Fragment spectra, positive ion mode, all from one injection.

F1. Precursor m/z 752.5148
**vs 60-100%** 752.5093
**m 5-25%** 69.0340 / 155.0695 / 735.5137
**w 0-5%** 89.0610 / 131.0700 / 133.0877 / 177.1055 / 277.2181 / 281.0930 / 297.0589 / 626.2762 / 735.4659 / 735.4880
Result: Mass differences fit NH3 to 735.4880. Fragments with one fitting formula: 69.0340 C4H5O+. Retention 424 s.

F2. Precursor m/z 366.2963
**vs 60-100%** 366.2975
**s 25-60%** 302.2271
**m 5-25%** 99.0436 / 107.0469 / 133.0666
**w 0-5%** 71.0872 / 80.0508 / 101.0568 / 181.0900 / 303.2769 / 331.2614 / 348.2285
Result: The ion is C20H41NNaO3+. Another ion of the same compound would help confirm this. Retention 424 s.

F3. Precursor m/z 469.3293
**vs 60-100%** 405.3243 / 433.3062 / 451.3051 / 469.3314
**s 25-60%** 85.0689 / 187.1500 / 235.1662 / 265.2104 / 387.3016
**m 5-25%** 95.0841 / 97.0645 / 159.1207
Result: Tentative composition C30H45O4+. This scan alone may not settle the call. Retention 424 s.

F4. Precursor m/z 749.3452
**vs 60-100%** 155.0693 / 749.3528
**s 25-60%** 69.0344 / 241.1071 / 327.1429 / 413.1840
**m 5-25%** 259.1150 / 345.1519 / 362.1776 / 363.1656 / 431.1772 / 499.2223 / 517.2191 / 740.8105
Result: Fragments with one fitting formula: 69.0344 C4H5O+. Retention 424 s.

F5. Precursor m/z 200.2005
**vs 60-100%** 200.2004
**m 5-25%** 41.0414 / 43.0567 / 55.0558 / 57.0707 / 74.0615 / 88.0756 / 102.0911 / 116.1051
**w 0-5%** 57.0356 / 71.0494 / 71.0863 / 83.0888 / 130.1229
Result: The ion is C12H26NO+. This scan alone may not settle the call. Retention 425 s.

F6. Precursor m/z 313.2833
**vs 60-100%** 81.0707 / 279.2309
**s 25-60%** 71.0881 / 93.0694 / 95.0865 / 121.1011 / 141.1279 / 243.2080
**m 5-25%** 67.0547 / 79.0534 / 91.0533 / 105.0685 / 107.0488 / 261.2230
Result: Ranked ion formulas (unconfirmed): C18H37N2O2+ (66% of fragment height). Fragments with one fitting formula: 141.1279 C9H17O+, 95.0865 C7H11+, 93.0694 C7H9+, 81.0707 C6H9+, 67.0547 C5H7+. Retention 426 s.

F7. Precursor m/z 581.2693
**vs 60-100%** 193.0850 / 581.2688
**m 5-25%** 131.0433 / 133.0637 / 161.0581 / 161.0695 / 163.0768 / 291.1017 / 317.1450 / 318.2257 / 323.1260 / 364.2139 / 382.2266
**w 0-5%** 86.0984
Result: Likely formula C31H42O9 ([M+Na]+, ion C31H42NaO9+). This scan alone may not settle the call. (p = 0.86). Retention 426 s.
Annotated peaks: 581.2688: precursor | 382.2266: C26H31NaO+• | 291.1017: C19H15O3+ | 161.0581: C8H10NaO2+
Chance of each structure for C31H42O9 [M+Na]+: 43% COc1cc(C(OC)C(COC(=O)CC(C)C)Oc2ccc(C=CCOC(=O)CC(C)C)cc2OC)ccc1O | 57% something else

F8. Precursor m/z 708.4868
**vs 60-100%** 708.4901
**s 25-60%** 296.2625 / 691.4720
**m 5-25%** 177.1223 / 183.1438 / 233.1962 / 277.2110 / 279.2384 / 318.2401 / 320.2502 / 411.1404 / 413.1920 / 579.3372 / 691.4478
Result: No annotation. Retention 426 s.

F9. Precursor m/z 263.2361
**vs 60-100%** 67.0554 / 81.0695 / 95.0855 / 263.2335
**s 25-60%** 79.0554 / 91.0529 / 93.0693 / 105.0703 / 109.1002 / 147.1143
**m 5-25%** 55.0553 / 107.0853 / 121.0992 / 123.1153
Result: Ranked ion formulas (unconfirmed): C18H31O+ (65% of fragment height). Assuming C18H31O+: assigned ions: 109.1002 C8H13+, 107.0853 C8H11+, 105.0703 C8H9+, 95.0855 C7H11+, 93.0693 C7H9+, 81.0695 C6H9+, 79.0554 C6H7+, 67.0554 C5H7+, 55.0553 C4H7+. Retention 426 s.

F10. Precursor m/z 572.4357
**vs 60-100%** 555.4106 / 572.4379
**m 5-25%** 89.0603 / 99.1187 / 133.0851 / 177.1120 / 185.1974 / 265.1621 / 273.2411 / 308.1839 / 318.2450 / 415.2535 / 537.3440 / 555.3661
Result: Tentative composition C28H62NO10+. (p = 0.58). Retention 428 s.
Annotated peaks: 572.4379: precursor | 555.4106: C28H59O10+ (loss of NH3) | 415.2535: C18H39O10+ | 273.2411: C16H33O3+ | 177.1120: C8H17O4+ | 133.0851: C6H13O3+ | 89.0603: C4H9O2+
Chance of each structure for C28H58O10 [M+NH4]+: 20% CCCCCCCCCCOCCOCCOCCOCCOCCOCCOCCOCCOCCO | 3% OCCOCCOCCOCCOCCCCCCCCCCCCOCCOCCOCCOCCO | 77% something else

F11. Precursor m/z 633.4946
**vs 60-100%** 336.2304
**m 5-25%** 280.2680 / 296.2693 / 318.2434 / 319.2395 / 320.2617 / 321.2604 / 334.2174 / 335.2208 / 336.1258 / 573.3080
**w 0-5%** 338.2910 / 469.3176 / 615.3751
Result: Tentative composition C36H70KN2O4+. Another ion of the same compound would help confirm this. (p = 0.56). Retention 428 s.
Annotated peaks: 335.2208: C20H31O4+ | 318.2434: C20H32NO2+

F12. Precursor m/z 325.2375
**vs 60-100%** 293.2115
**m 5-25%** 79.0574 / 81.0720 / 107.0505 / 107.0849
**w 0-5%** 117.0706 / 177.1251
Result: Tentative composition C19H33O4+. (p = 0.68). Retention 430 s.
Annotated peaks: 293.2115: C18H29O3+ (loss of CH4O) | 117.0706: C9H9+ | 107.0849: C8H11+

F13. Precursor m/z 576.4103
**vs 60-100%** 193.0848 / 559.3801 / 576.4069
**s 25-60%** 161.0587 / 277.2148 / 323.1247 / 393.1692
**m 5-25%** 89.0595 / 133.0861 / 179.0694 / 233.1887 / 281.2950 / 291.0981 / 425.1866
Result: Tentative composition C30H58NO9+. This spectrum alone may not be enough to confirm it. Retention 430 s.

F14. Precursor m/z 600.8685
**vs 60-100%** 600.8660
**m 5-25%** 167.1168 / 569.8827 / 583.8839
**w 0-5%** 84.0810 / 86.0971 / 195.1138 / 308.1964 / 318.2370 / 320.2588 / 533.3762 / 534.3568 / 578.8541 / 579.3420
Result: Fragments with one fitting formula: 86.0971 C5H12N+, 84.0810 C5H10N+. Retention 430 s.

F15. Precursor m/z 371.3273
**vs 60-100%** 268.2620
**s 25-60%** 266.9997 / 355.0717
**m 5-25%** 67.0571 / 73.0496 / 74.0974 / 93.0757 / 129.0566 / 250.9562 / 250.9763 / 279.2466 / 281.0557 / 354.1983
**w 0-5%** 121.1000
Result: Tentative composition C21H43N2O3+. Much of the strong signal is not assigned to this ion. Retention 430 s.

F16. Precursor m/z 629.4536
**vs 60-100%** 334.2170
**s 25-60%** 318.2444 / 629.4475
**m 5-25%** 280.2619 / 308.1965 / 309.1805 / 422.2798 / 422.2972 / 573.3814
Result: Ranked ion formulas (unconfirmed): C37H61N2O6+ (81% of fragment height). Retention 431 s.

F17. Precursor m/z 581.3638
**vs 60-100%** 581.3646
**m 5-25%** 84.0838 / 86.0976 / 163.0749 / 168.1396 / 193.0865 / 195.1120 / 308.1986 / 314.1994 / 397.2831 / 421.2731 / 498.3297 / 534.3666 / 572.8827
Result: Fragments with one fitting formula: 168.1396 C10H18NO+. Retention 431 s.

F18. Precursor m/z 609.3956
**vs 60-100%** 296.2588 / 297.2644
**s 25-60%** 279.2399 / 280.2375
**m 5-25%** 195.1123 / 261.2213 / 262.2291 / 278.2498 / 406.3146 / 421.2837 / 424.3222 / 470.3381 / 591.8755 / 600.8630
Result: Mass differences fit C8H13NO5 to 406.3146. Retention 431 s.

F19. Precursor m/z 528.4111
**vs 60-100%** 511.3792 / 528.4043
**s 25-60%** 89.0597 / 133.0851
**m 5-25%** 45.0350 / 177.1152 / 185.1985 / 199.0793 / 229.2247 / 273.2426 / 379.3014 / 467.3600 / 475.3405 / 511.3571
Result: Fragments with one fitting formula: 89.0597 C4H9O2+. Retention 432 s.

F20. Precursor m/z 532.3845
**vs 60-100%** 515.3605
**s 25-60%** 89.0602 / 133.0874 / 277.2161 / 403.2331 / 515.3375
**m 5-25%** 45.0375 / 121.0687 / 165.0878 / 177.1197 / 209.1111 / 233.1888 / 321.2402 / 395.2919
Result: Mass differences fit NH3 to 515.3605. Fragments with one fitting formula: 89.0602 C4H9O2+. Retention 432 s.

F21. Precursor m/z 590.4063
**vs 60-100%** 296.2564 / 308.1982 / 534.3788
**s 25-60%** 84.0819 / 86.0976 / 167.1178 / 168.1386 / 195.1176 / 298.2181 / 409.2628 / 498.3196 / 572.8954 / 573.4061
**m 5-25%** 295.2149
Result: Fragments with one fitting formula: 86.0976 C5H12N+, 84.0819 C5H10N+. Retention 432 s.

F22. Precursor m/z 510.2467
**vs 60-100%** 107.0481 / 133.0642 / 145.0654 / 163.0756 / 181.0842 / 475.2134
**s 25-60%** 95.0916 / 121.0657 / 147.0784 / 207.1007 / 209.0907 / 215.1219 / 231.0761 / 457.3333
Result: Fragments with one fitting formula: 121.0657 C8H9O+. Retention 432 s.

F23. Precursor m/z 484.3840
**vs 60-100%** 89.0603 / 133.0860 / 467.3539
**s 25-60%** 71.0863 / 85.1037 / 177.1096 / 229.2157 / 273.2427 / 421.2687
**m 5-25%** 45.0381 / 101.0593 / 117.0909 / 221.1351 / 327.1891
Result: [M+NH4]+ of C24H50O8; a weak lead is CCCCCCCCCCOCCOCCOCCOCCOCCOCCOCCO or something close to it. Class: Organooxygen compounds. (p = 0.63). Retention 434 s.
Annotated peaks: 229.2157: C14H29O2+ | 133.0860: C6H13O3+ | 117.0909: C6H13O2+ | 101.0593: C5H9O2+ | 89.0603: C4H9O2+ | 71.0863: C5H11+
Chance of each structure for C24H50O8 [M+NH4]+: 63% CCCCCCCCCCOCCOCCOCCOCCOCCOCCOCCO | 37% something else

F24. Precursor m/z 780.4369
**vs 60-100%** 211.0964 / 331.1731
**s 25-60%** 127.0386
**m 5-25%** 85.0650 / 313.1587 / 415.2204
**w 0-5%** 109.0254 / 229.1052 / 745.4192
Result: The ion is C37H66NO16+. Class: Saccharolipids. (p = 1.00). Retention 434 s.
Annotated peaks: 313.1587: C23H21O+ | 211.0964: C11H15O4+ | 127.0386: C6H7O3+ | 85.0650: C5H9O+

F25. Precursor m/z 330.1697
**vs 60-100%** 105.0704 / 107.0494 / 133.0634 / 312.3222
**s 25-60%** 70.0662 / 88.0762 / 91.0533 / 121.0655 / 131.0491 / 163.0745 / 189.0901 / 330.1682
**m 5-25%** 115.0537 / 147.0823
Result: The ion is C19H24NO4+. (p = 1.00). Retention 434 s.
Annotated peaks: 330.1682: precursor | 189.0901: C12H13O2+ | 163.0745: C10H11O2+ | 131.0491: C9H7O+ | 121.0655: C8H9O+ | 115.0537: C9H7+ | 107.0494: C7H7O+ | 105.0704: C8H9+ | 91.0533: C7H7+

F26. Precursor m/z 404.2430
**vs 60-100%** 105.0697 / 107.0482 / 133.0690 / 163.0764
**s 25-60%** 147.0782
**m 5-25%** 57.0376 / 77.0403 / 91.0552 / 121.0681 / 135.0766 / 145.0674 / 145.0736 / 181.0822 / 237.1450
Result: Tentative composition C23H34NO5+. This scan alone may not settle the call. Retention 434 s.

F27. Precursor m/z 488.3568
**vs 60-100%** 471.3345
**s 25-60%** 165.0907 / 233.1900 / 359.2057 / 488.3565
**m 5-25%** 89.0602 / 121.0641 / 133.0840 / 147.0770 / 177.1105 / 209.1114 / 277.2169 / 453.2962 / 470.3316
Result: Tentative composition C26H50NO7+. This scan alone may not settle the call. (p = 0.87). Retention 434 s.
Annotated peaks: 488.3565: precursor | 471.3345: C26H47O7+ (loss of NH3) | 359.2057: C18H31O7+ | 233.1900: C16H25O+ | 165.0907: C10H13O2+ | 121.0641: C8H9O+

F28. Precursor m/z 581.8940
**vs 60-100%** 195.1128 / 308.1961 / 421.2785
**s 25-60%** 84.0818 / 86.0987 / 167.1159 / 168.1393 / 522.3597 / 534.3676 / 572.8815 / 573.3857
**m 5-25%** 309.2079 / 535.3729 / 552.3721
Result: Fragments with one fitting formula: 168.1393 C10H18NO+, 84.0818 C5H10N+. Retention 435 s.

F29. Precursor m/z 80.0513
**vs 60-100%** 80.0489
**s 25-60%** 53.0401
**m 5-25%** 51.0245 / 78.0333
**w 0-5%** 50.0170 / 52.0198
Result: The ion is C5H6N+. Retention 435 s.

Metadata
Source given for the study: unidentified soil organisms
Mass spectrometer: TripleTOF 5600
Method: positive mode, TripleTOF 5600
Material: soil
Project: Nitrogen deposition soil samples
Tags: untargeted soil metabolomics
MassIVE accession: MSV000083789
